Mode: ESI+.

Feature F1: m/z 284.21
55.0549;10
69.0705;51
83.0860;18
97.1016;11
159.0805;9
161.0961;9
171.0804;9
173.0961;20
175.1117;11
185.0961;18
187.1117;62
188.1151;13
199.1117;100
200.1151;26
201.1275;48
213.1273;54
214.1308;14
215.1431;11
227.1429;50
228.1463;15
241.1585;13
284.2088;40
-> Ion formula probably C20H27O+. The selected precursor is its M+1 isotope peak. Estimated probability 0.86. Elutes at 6.0 min.

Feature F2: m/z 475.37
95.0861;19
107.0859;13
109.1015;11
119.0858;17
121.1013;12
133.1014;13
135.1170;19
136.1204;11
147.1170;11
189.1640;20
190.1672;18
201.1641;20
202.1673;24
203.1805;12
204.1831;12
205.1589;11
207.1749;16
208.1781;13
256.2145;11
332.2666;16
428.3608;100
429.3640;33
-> Fragments with one fitting formula: 119.0858 C9H11+, 109.1015 C8H13+, 107.0859 C8H11+, 95.0861 C7H11+. Elutes at 6.3 min.

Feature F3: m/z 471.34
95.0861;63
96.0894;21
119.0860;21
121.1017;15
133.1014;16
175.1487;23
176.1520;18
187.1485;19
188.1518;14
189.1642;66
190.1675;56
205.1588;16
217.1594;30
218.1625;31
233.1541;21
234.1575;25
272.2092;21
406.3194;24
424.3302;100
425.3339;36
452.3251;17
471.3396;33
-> Fragments with one fitting formula: 119.0860 C9H11+, 95.0861 C7H11+. Elutes at 6.1 min.

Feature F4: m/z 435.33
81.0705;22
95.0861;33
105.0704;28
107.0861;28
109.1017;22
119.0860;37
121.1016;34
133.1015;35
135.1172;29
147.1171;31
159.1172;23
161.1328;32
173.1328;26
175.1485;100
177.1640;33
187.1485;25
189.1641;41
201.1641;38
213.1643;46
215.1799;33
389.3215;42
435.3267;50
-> Fragments with one fitting formula: 173.1328 C13H17+, 161.1328 C12H17+, 119.0860 C9H11+, 109.1017 C8H13+, 107.0861 C8H11+, 105.0704 C8H9+, 95.0861 C7H11+, 81.0705 C6H9+. Elutes at 6.3 min.

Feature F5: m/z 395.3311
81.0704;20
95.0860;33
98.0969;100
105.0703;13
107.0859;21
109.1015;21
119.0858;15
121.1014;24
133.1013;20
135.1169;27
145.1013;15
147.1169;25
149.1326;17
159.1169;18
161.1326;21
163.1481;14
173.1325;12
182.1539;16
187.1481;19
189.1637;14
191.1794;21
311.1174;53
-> Fragments with one fitting formula: 173.1325 C13H17+, 163.1481 C12H19+, 161.1326 C12H17+, 149.1326 C11H17+, 119.0858 C9H11+, 109.1015 C8H13+, 107.0859 C8H11+, 105.0703 C8H9+, 98.0969 C6H12N+, 95.0860 C7H11+, 81.0704 C6H9+. Elutes at 6.3 min.

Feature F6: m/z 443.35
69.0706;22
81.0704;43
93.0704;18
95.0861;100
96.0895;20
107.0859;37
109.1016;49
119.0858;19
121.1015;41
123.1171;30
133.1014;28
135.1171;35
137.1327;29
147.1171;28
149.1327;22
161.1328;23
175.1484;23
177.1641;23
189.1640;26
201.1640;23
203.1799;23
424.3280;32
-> Fragments with one fitting formula: 161.1328 C12H17+, 149.1327 C11H17+, 137.1327 C10H17+, 119.0858 C9H11+, 109.1016 C8H13+, 107.0859 C8H11+, 95.0861 C7H11+, 93.0704 C7H9+, 81.0704 C6H9+, 69.0706 C5H9+. Elutes at 6.3 min.

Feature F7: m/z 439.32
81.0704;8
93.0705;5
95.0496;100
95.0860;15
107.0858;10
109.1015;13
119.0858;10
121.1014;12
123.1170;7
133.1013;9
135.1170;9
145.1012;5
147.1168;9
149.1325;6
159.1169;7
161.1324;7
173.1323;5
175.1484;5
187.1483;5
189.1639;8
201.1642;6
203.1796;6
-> Fragments with one fitting formula: 173.1323 C13H17+, 161.1324 C12H17+, 149.1325 C11H17+, 119.0858 C9H11+, 109.1015 C8H13+, 107.0858 C8H11+, 95.0860 C7H11+, 95.0496 C6H7O+, 93.0705 C7H9+, 81.0704 C6H9+. Elutes at 6.2 min.

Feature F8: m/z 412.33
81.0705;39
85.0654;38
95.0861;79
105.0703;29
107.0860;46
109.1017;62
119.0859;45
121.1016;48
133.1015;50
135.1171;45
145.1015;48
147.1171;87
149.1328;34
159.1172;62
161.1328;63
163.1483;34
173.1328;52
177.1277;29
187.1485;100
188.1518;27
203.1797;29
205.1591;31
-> Ion formula probably C28H43O2+. The selected precursor is its M+1 isotope peak. Estimated probability 0.77. Elutes at 6.1 min.

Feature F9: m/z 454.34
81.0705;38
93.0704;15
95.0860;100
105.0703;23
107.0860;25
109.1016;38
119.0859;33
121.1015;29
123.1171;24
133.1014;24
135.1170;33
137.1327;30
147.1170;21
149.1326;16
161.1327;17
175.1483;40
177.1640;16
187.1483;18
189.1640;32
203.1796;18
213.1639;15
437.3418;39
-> C30H45O3+; most likely C30H46O4 as [M+H-H2O]+. No structure assigned. The selected precursor is its M+1 isotope peak. Estimated probability 0.71. Elutes at 6.3 min.

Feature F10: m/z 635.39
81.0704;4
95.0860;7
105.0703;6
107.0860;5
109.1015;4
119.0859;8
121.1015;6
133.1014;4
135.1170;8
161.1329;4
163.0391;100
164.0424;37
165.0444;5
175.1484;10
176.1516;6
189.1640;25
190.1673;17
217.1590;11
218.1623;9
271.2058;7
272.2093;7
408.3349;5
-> Fragments with one fitting formula: 119.0859 C9H11+, 107.0860 C8H11+, 105.0703 C8H9+, 95.0860 C7H11+. Elutes at 6.2 min.

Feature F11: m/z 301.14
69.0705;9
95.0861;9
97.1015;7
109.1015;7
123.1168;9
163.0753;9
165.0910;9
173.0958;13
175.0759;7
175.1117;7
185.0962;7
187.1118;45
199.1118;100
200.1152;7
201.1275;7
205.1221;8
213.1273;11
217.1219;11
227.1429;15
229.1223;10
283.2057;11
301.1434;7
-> Fragments with one fitting formula: 109.1015 C8H13+, 97.1015 C7H13+, 95.0861 C7H11+, 69.0705 C5H9+. Elutes at 6.0 min.

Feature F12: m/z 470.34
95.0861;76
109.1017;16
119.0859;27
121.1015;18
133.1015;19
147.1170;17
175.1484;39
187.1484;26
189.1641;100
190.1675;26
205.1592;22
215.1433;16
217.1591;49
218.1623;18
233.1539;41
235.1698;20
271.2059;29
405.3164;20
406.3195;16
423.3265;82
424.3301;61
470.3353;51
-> Fragments with one fitting formula: 119.0859 C9H11+, 109.1017 C8H13+, 95.0861 C7H11+. Elutes at 6.1 min.

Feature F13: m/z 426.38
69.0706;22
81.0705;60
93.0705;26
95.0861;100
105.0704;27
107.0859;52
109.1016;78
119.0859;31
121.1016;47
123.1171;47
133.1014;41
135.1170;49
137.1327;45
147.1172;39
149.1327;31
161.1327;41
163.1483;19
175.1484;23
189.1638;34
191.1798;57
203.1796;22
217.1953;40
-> Fragments with one fitting formula: 163.1483 C12H19+, 161.1327 C12H17+, 149.1327 C11H17+, 137.1327 C10H17+, 119.0859 C9H11+, 109.1016 C8H13+, 107.0859 C8H11+, 105.0704 C8H9+, 95.0861 C7H11+, 93.0705 C7H9+, 81.0705 C6H9+, 69.0706 C5H9+. Elutes at 6.1 min.

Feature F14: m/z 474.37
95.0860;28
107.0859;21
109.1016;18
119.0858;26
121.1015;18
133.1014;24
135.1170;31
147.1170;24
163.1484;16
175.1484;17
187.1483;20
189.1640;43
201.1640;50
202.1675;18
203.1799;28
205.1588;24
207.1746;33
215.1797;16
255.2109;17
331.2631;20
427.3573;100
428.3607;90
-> Fragments with one fitting formula: 163.1484 C12H19+, 119.0858 C9H11+, 109.1016 C8H13+, 107.0859 C8H11+, 95.0860 C7H11+. Elutes at 6.3 min.

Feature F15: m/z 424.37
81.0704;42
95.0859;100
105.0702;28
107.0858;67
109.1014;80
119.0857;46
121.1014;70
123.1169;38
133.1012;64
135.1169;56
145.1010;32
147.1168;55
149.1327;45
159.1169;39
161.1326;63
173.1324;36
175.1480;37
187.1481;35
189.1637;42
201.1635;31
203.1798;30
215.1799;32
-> Fragments with one fitting formula: 173.1324 C13H17+, 161.1326 C12H17+, 149.1327 C11H17+, 119.0857 C9H11+, 109.1014 C8H13+, 107.0858 C8H11+, 105.0702 C8H9+, 95.0859 C7H11+, 81.0704 C6H9+. Elutes at 6.0 min.

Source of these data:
Source: Euphorbiaceae
Instrument: Q-Exactive Plus
Preparation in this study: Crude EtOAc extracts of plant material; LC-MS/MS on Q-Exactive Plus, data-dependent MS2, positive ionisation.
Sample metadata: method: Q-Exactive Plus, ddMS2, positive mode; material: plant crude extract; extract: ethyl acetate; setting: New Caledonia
Dataset: New Caledonian Euphorbiaceae part2
Accession: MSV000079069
